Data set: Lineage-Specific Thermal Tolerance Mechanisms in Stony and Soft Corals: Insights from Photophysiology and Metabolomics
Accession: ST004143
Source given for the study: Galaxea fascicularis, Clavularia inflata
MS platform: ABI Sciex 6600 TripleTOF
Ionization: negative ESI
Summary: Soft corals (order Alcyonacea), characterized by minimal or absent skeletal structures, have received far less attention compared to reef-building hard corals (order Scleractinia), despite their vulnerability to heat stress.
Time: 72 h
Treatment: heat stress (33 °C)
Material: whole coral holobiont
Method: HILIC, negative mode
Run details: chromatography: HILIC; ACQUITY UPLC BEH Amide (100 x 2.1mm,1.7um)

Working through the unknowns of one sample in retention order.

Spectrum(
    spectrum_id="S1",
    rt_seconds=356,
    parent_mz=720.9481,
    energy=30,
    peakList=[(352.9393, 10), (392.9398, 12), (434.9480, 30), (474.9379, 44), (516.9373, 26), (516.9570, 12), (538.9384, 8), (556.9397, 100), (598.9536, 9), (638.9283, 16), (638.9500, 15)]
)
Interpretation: Probably not a sample metabolite as such: salt cluster ion, C14H25O19PNa5K2-.

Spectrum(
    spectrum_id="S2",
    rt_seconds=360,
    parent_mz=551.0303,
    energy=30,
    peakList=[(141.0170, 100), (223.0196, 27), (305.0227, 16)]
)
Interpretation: Probably not a sample metabolite as such: salt cluster ion, C14H21O14Na6-.

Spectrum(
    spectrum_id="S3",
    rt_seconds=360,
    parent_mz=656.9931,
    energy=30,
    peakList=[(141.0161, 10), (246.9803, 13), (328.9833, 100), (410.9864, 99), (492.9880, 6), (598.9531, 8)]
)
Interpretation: Reads as inorganic or metal-containing ion.

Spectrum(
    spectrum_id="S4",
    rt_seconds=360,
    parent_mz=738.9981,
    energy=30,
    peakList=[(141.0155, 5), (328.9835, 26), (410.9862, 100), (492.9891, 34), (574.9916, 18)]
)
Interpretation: Probably not a sample metabolite as such: salt cluster ion, C14H23N2O21Na8-.

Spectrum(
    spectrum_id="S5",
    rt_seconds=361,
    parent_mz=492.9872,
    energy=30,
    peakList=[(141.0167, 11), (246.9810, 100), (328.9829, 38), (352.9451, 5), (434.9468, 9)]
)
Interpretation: Reads as inorganic or metal-containing ion.

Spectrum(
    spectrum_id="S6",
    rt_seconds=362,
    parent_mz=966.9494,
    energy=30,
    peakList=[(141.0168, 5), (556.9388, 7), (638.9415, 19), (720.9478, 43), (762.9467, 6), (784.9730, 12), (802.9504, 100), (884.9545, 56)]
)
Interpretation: Probably not a sample metabolite as such: salt cluster ion, C20H34O25PNa8K2-.

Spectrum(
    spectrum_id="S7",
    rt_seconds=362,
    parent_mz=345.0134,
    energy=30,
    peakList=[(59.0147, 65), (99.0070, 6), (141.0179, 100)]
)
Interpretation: Probably not a sample metabolite as such: salt cluster ion, C8H13O9Na4-.

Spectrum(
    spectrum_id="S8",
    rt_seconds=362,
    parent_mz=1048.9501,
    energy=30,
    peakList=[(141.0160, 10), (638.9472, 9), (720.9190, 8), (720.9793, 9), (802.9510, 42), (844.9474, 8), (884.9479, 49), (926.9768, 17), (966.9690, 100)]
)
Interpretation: Probably not a sample metabolite as such: salt cluster ion, C22H37O27PNa9K2-.

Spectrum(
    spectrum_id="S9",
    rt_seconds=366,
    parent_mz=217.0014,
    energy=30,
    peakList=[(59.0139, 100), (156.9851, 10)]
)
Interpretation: Tentative composition C7H6ClN2O4-.
Fragment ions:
59.0139: C2H3O2-

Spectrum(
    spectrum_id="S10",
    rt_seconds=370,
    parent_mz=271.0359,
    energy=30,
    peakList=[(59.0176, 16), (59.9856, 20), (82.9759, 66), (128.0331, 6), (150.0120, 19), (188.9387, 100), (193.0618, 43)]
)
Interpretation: Reads as inorganic or metal-containing ion. The spectrum may be mixed.

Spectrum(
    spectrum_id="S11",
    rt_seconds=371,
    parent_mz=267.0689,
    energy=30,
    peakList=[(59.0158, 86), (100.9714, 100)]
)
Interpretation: Ion formula C9H15O9-; adduct and structure open. A better scan would help confirm this. Some main peaks are unassigned, so the spectrum may be mixed.

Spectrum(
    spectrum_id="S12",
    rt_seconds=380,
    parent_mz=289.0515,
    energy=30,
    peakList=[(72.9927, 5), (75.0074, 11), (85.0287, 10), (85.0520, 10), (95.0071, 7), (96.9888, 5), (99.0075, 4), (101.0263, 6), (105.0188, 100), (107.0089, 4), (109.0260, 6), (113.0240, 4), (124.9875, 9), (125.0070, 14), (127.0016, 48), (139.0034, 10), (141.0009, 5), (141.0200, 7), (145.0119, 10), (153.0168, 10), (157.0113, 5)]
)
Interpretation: C9H14NaO9-; most likely C9H16O9 as [M+Na-2H]-. No structure assigned. Another ion of the same compound would help confirm this.
Fragment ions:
72.9927: C2HO3-
75.0074: C2H3O3-
101.0263: C4H5O3-
105.0188: C3H5O4-
109.0260: C4H6NaO2-
113.0240: C5H5O3-
127.0016: C3H4NaO4-
141.0200: C6H5O4-
145.0119: C3H6NaO5-
153.0168: C5H6NaO4-
157.0113: C4H6NaO5-

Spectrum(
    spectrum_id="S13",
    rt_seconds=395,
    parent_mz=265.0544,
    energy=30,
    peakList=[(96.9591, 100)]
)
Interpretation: C13H13O4S-; most likely C13H14O4S as [M-H]-. No structure assigned. The spectrum may be mixed.
Fragment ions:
96.9591: HO4S-

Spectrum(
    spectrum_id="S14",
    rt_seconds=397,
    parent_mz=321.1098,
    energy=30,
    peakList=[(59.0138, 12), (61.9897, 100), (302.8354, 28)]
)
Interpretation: Tentative composition C20H17O4-. A better scan would help confirm this. Some main peaks are unassigned, so the spectrum may be mixed.

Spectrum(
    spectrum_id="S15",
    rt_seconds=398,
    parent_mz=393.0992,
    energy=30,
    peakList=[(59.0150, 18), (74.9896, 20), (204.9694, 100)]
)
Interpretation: Tentative composition C13H22NaO12-. Another ion of the same compound would help confirm this. Some main peaks are unassigned, so the spectrum may be mixed.

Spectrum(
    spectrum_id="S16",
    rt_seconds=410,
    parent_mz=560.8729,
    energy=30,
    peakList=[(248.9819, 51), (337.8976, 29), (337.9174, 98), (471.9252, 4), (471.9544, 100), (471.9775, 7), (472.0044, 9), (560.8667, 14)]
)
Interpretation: Reads as inorganic or metal-containing ion.

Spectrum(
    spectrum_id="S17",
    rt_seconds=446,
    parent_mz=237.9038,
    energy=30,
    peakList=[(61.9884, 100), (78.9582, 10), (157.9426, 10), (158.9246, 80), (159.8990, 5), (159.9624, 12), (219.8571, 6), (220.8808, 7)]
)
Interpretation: Reads as inorganic or metal-containing ion.

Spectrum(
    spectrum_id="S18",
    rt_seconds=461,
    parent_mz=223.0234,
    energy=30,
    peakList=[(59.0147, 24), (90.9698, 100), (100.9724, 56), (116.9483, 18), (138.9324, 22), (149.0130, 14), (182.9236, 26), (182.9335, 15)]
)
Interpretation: Reads as inorganic or metal-containing ion. The spectrum may be mixed.

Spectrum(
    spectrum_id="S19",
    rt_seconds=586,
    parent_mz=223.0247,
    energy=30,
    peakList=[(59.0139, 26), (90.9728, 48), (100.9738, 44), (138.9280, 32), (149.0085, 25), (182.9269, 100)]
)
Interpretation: Reads as inorganic or metal-containing ion. The spectrum may be mixed.
